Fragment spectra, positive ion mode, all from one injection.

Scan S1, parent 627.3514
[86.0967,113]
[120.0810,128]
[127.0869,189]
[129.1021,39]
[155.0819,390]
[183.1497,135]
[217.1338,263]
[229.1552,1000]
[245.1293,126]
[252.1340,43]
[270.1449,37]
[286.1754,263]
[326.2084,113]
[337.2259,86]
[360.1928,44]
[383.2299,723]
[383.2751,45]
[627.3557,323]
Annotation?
Likely Isoleucine, L-prolyl-phenylalanyl-prolylglycyl-prolyl-, CCC(C)C(NC(=O)C1CCCN1C(=O)CNC(=O)C1CCCN1C(=O)C(Cc1ccccc1)NC(=O)C1CCCN1)C(=O)O or a close isomer (C32H46N6O7, [M+H]+). Class: Polypeptides. (p = 0.71). Retention time: 2.9 min.
Candidates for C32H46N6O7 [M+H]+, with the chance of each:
- Isoleucine, L-prolyl-phenylalanyl-prolylglycyl-prolyl-, CCC(C)C(NC(=O)C1CCCN1C(=O)CNC(=O)C1CCCN1C(=O)C(Cc1ccccc1)NC(=O)C1CCCN1)C(=O)O 0.71
- CC(C)CC(NC(=O)C1CCCN1C(=O)CNC(=O)C1CCCN1C(=O)C(Cc1ccccc1)NC(=O)C1CCCN1)C(=O)O (in silico) 0.03
- not listed 0.26

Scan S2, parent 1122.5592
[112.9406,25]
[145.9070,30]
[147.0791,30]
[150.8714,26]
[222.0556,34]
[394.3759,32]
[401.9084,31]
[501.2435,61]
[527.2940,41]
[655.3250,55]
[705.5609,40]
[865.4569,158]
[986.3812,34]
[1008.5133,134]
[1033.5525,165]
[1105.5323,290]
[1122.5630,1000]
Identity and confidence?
Neutral losses: NH3 to 1105.5323. Ion C55H77N11NaO13+, likely [M+Na]+ of C55H77N11O13; structure open. Class: Carboxylic acids and derivatives. Another ion of the same compound would help confirm this. (p = 0.90). Retention time: 2.9 min.

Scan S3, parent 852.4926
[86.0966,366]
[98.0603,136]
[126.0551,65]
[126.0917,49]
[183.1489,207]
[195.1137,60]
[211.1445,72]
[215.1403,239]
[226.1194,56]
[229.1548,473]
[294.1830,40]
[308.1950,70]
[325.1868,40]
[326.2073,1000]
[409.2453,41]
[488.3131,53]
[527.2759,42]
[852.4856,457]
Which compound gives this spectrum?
Small ions: 126.0551 C6H8NO2+, 98.0603 C5H8NO+, 86.0966 C5H12N+. Retention time: 3.0 min.

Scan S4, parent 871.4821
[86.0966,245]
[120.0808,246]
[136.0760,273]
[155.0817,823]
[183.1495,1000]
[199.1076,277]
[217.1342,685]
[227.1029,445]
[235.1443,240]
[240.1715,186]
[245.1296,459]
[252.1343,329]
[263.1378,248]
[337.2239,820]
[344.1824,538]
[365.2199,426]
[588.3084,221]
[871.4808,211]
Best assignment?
Small ions: 155.0817 C7H11N2O2+, 136.0760 C8H10NO+, 120.0808 C8H10N+. Retention time: 3.0 min.

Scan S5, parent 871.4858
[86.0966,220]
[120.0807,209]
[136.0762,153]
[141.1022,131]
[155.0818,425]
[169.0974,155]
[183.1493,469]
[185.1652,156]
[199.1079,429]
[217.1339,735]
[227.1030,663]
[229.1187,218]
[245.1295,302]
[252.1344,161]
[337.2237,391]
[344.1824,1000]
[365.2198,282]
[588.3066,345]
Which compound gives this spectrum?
Small ions: 155.0818 C7H11N2O2+, 120.0807 C8H10N+, 86.0966 C5H12N+. Retention time: 3.0 min.

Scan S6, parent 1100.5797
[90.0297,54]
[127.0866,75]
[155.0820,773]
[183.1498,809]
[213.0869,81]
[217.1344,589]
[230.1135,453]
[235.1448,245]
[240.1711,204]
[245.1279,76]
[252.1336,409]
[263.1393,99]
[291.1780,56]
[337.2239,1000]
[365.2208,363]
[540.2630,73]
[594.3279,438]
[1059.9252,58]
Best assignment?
Peaks explained: 183.1498 C10H19N2O+, 155.0820 C7H11N2O2+. [M+H]+ of C55H77N11O13; a weak lead is CCC(C)C(NC(=O)C1CCCN1C(=O)CNC(=O)C1CCCN1C(=O)C(Cc1ccccc1)NC(=O)C1CCCN1C(=O)C(Cc1ccc(O)cc1)NC(=O)C(N)C(C)C)C(=O)N1CCCC1C(=O)NC(CC(N)=O)C(=O)O or something close to it. Class: Carboxylic acids and derivatives. (p = 0.51). Retention time: 3.0 min.
Candidates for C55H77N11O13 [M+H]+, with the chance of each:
- CCC(C)C(NC(=O)C1CCCN1C(=O)CNC(=O)C1CCCN1C(=O)C(Cc1ccccc1)NC(=O)C1CCCN1C(=O)C(Cc1ccc(O)cc1)NC(=O)C(N)C(C)C)C(=O)N1CCCC1C(=O)NC(CC(N)=O)C(=O)O 0.20
- not listed 0.80

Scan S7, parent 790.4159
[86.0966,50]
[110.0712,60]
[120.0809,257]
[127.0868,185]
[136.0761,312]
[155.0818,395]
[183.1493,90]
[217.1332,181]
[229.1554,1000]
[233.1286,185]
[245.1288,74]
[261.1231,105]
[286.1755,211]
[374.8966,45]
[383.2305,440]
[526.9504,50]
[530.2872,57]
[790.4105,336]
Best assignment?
Likely CCC(C)C(NC(=O)C1CCCN1C(=O)CNC(=O)C1CCCN1C(=O)C(Cc1ccccc1)NC(=O)C1CCCN1C(=O)C(N)Cc1ccc(O)cc1)C(=O)O or a close isomer (C41H55N7O9, [M+H]+). (p = 0.76). Retention time: 3.1 min.
Candidates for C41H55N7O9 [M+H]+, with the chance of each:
- CCC(C)C(NC(=O)C1CCCN1C(=O)CNC(=O)C1CCCN1C(=O)C(Cc1ccccc1)NC(=O)C1CCCN1C(=O)C(N)Cc1ccc(O)cc1)C(=O)O 0.76
- not listed 0.24

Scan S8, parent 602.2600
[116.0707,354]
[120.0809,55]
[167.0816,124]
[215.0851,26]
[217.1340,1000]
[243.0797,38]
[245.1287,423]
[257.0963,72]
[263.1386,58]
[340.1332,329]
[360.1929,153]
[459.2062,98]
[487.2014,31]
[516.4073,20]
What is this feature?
Small ions: 120.0809 C8H10N+, 116.0707 C5H10NO2+. Retention time: 3.1 min.

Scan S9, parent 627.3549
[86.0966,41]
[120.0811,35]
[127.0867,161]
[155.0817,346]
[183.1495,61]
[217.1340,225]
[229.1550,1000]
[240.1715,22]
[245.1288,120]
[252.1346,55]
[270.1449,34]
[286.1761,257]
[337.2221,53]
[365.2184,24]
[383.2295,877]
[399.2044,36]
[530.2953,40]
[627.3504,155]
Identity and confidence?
Likely Isoleucine, L-prolyl-phenylalanyl-prolylglycyl-prolyl-, CCC(C)C(NC(=O)C1CCCN1C(=O)CNC(=O)C1CCCN1C(=O)C(Cc1ccccc1)NC(=O)C1CCCN1)C(=O)O or a close isomer (C32H46N6O7, [M+H]+). Class: Polypeptides. (p = 0.72). Retention time: 3.1 min.
Candidates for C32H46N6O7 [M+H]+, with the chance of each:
- Isoleucine, L-prolyl-phenylalanyl-prolylglycyl-prolyl-, CCC(C)C(NC(=O)C1CCCN1C(=O)CNC(=O)C1CCCN1C(=O)C(Cc1ccccc1)NC(=O)C1CCCN1)C(=O)O 0.72
- CC(C)CC(NC(=O)C1CCCN1C(=O)CNC(=O)C1CCCN1C(=O)C(Cc1ccccc1)NC(=O)C1CCCN1)C(=O)O (in silico) 0.03
- not listed 0.25

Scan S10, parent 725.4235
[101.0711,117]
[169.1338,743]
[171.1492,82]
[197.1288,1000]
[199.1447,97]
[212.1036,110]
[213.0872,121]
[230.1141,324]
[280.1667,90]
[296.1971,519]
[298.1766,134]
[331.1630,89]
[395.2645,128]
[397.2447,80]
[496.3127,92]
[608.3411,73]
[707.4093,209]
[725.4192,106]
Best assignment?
Ion C33H57N8O10+, likely [M+H]+ of C33H56N8O10; structure open. Class: Carboxylic acids and derivatives. (p = 0.82). Retention time: 3.2 min.

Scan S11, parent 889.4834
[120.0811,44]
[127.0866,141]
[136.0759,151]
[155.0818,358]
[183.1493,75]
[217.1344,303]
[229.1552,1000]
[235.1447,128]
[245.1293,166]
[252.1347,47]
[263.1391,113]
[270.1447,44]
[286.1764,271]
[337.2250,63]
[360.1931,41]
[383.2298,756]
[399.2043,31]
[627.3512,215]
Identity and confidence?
Peaks explained: 245.1293 C14H17N2O2+, 229.1552 C11H21N2O3+, 217.1344 C13H17N2O+, 155.0818 C7H11N2O2+, 136.0759 C8H10NO+, 127.0866 C6H11N2O+. [M+H]+ of C46H64N8O10; a weak lead is CCC(C)C(NC(=O)C1CCCN1C(=O)CNC(=O)C1CCCN1C(=O)C(Cc1ccccc1)NC(=O)C1CCCN1C(=O)C(Cc1ccc(O)cc1)NC(=O)C(N)C(C)C)C(=O)O or something close to it. Class: Carboxylic acids and derivatives. (p = 0.51). Retention time: 3.2 min.
Candidates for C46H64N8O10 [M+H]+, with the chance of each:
- CCC(C)C(NC(=O)C1CCCN1C(=O)CNC(=O)C1CCCN1C(=O)C(Cc1ccccc1)NC(=O)C1CCCN1C(=O)C(Cc1ccc(O)cc1)NC(=O)C(N)C(C)C)C(=O)O 0.37
- CCC(C)C(NC(=O)C1CCCN1C(=O)CNC(=O)C1CCCN1C(=O)C(Cc1ccccc1)NC(=O)C1CCCN1C(=O)C(NC(=O)C(N)Cc1ccc(O)cc1)C(C)C)C(=O)O (in silico) 0.03
- not listed 0.60

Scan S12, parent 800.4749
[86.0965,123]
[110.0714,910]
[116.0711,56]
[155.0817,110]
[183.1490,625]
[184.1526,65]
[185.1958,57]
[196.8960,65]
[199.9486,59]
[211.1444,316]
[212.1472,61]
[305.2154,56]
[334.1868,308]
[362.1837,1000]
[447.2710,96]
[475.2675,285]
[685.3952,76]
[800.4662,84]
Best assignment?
Small ions: 155.0817 C7H11N2O2+, 110.0714 C5H8N3+, 86.0965 C5H12N+. Retention time: 3.2 min.

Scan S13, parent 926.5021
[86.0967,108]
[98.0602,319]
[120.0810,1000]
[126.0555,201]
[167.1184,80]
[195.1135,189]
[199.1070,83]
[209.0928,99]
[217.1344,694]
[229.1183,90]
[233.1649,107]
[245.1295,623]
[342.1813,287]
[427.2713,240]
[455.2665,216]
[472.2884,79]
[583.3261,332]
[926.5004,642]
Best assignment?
[M+H]+ of C45H67N9O12; a weak lead is CCC(C)C(NC(=O)C(Cc1ccccc1)NC(=O)C1CCCN1C(=O)C1CCCN1C(=O)C(N)C(C)C)C(=O)NC(CCC(N)=O)C(=O)N1CCCC1C(=O)NC(CCC(=O)O)C(=O)O or something close to it. Class: Polypeptides. (p = 0.50). Retention time: 3.3 min.

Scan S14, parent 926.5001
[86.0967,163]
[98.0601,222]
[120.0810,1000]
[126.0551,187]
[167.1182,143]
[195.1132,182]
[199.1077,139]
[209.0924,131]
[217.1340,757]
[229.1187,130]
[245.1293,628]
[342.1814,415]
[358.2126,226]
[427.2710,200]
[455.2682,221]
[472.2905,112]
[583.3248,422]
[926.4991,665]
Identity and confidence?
Assigned ions: 358.2126 C20H28N3O3+, 342.1814 C19H24N3O3+, 245.1293 C14H17N2O2+, 217.1340 C13H17N2O+, 120.0810 C8H10N+, 98.0601 C5H8NO+. [M+H]+ of C45H67N9O12; a weak lead is CCC(C)C(NC(=O)C(Cc1ccccc1)NC(=O)C1CCCN1C(=O)C1CCCN1C(=O)C(N)C(C)C)C(=O)NC(CCC(N)=O)C(=O)N1CCCC1C(=O)NC(CCC(=O)O)C(=O)O or something close to it. Class: Polypeptides. (p = 0.51). Retention time: 3.3 min.

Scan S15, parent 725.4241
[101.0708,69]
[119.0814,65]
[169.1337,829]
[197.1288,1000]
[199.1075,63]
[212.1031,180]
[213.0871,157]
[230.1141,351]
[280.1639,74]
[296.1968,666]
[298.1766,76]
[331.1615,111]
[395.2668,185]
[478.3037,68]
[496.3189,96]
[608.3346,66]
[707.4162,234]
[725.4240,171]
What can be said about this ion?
Neutral losses: H2O to 707.4162. Main product ions: 296.1968 C15H26N3O3+, 212.1031 C9H14N3O3+, 197.1288 C10H17N2O2+, 169.1337 C9H17N2O+. Ion C33H57N8O10+, likely [M+H]+ of C33H56N8O10; structure open. Class: Carboxylic acids and derivatives. (p = 0.82). Retention time: 3.3 min.

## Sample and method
Organism: Bacillus subtilis
Instrument: Q Exactive
This injection: medium: LB
Title: Bacilus subtilis fungus interaction II
Tags: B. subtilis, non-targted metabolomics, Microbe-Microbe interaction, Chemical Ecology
